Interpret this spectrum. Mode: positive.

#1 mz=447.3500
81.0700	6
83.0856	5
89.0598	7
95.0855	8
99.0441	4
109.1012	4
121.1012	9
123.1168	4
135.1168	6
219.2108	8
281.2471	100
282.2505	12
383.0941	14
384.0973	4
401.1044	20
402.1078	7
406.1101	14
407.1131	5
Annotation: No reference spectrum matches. No formula scored well. Low-mass fragments fit 95.0855 C7H11+, 89.0598 C4H9O2+, 81.0700 C6H9+. Retention 434 s.

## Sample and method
The study covers: Homo sapiens, Propionibacterium acnes
Mass spectrometer: Q Exactive
Preparation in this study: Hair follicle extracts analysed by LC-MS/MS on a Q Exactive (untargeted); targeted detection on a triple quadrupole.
Dataset: hair follicles propimycin detection
Keywords: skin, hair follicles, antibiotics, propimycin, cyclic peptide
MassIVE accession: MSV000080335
